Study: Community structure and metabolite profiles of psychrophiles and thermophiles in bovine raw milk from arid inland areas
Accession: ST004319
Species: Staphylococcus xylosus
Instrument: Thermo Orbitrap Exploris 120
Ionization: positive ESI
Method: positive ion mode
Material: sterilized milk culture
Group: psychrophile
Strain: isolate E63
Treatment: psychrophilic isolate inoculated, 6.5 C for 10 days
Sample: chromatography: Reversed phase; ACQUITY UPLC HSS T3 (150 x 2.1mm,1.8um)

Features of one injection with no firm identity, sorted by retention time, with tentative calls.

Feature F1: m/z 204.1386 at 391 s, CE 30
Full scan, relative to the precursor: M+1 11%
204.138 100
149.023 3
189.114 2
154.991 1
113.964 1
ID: Best ion formula, uncertain: C13H18NO+. This scan alone may not settle the call.

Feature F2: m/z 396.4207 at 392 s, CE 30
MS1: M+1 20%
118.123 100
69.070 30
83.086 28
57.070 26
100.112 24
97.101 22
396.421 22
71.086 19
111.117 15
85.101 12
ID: Likely formula C26H53NO ([M+H]+, ion C26H54NO+).
Peak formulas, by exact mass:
- m/z 396.421 C26H54NO+ precursor
- m/z 118.123 C6H16NO+
- m/z 111.117 C8H15+
- m/z 100.112 C6H14N+
- m/z 97.101 C7H13+
- m/z 85.101 C6H13+
- m/z 83.086 C6H11+
- m/z 71.086 C5H11+
- m/z 69.070 C5H9+
- m/z 57.070 C4H9+

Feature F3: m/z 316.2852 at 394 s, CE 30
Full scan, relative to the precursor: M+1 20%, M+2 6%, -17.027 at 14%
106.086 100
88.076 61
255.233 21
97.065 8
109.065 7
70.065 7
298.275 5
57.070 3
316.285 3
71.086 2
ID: Likely N,N-bis(2-hydroxyethyl)tetradecanamide, CCCCCCCCCCCCCC(=O)N(CCO)CCO or a close isomer (C18H37NO3, [M+H]+). Class: Fatty Acyls.
Chance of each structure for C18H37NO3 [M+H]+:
- N,N-bis(2-hydroxyethyl)tetradecanamide, CCCCCCCCCCCCCC(=O)N(CCO)CCO: 0.72
- not listed: 0.28
Peak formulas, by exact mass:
- m/z 316.285 C18H38NO3+ precursor
- m/z 298.275 C18H36NO2+
- m/z 255.233 C16H31O2+
- m/z 109.065 C7H9O+
- m/z 106.086 C4H12NO2+
- m/z 97.065 C6H9O+
- m/z 88.076 C4H10NO+
- m/z 70.065 C4H8N+

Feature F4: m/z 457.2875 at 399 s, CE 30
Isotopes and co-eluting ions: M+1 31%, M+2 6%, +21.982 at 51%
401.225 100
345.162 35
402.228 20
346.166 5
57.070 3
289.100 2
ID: Best ion formula, uncertain: C28H42O3P+.
Chance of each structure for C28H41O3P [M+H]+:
- CC(C)(C)c1cc(C(C)(C)C)c2op(O)oc3c(C(C)(C)C)cc(C(C)(C)C)cc3c2c1: 0.27
- not listed: 0.73
Peak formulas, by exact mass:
- m/z 401.225 C24H34O3P+
- m/z 345.162 C20H26O3P+

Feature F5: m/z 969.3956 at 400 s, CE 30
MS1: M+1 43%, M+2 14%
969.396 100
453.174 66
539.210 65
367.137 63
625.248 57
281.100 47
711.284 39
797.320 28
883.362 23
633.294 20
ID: Likely formula C44H66O22 ([M+Na]+, ion C44H66NaO22+).
Chance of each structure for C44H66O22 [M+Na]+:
- CC1CC(=O)OC(C)CC(=O)OC(C)CC(=O)OC(C)CC(=O)OC(C)CC(=O)OC(C)CC(=O)OC(C)CC(=O)OC(C)CC(=O)OC(C)CC(=O)OC(C)CC(=O)OC(C)CC(=O)O1 (in silico): 0.18
- not listed: 0.82
Peak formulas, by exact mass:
- m/z 969.396 C44H66NaO22+ precursor
- m/z 883.362 C42H59O20+
- m/z 797.320 C36H54NaO18+
- m/z 711.284 C32H48NaO16+
- m/z 633.294 C24H50NaO17+
- m/z 539.210 C24H36NaO12+
- m/z 453.174 C20H30NaO10+
- m/z 367.137 C16H24NaO8+
- m/z 281.100 C12H18NaO6+

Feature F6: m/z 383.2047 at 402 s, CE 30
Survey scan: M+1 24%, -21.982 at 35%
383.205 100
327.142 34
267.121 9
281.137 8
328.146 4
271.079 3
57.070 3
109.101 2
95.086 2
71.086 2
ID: Likely Tributyl citrate, CCCCOC(=O)CC(O)(CC(=O)OCCCC)C(=O)OCCCC (C18H32O7, [M+Na]+).
Chance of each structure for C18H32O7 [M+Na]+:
- Tributyl citrate, CCCCOC(=O)CC(O)(CC(=O)OCCCC)C(=O)OCCCC: 0.86
- tris(2-methylpropyl) 2-hydroxypropane-1,2,3-tricarboxylate, CC(C)COC(=O)CC(O)(CC(=O)OCC(C)C)C(=O)OCC(C)C: 0.06
- not listed: 0.08
Peak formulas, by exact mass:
- m/z 383.205 C18H32NaO7+ precursor
- m/z 327.142 C14H24NaO7+
- m/z 281.137 C13H22NaO5+
- m/z 271.079 C10H16NaO7+
- m/z 267.121 C12H20NaO5+
- m/z 109.101 C8H13+
- m/z 95.086 C7H11+
- m/z 71.086 C5H11+
- m/z 57.070 C4H9+

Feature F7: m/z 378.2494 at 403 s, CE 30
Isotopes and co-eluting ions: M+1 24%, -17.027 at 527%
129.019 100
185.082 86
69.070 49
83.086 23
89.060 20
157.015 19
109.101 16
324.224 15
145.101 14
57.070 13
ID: [M+NH4]+ of C18H32O7; best candidate, uncertain: Tributyl citrate, CCCCOC(=O)CC(O)(CC(=O)OCCCC)C(=O)OCCCC. Class: Carboxylic acids and derivatives.
Chance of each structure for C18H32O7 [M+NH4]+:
- Tributyl citrate, CCCCOC(=O)CC(O)(CC(=O)OCCCC)C(=O)OCCCC: 0.52
- tris(2-methylpropyl) 2-hydroxypropane-1,2,3-tricarboxylate, CC(C)COC(=O)CC(O)(CC(=O)OCC(C)C)C(=O)OCC(C)C: 0.12
- dibutyl 2-(1-butylperoxyethenyl)-2-hydroxybutanedioate, C=C(OOCCCC)C(O)(CC(=O)OCCCC)C(=O)OCCCC: 0.11
- CCCCCCCCOC(=O)CC(O)(CC(=O)OCCCC)C(=O)O: 0.04
- tributyl 1-hydroxypropane-1,2,3-tricarboxylate, CCCCOC(=O)CC(C(=O)OCCCC)C(O)C(=O)OCCCC: 0.03
- not listed: 0.18
Peak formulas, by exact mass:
- m/z 185.082 C9H13O4+
- m/z 145.101 C11H13+
- m/z 129.019 C5H5O4+
- m/z 109.101 C8H13+
- m/z 89.060 C4H9O2+
- m/z 83.086 C6H11+
- m/z 69.070 C5H9+
- m/z 57.070 C4H9+

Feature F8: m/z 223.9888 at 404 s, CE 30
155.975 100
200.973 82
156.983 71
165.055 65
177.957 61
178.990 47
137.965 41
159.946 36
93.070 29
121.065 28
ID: Likely inorganic or metal-containing ion.
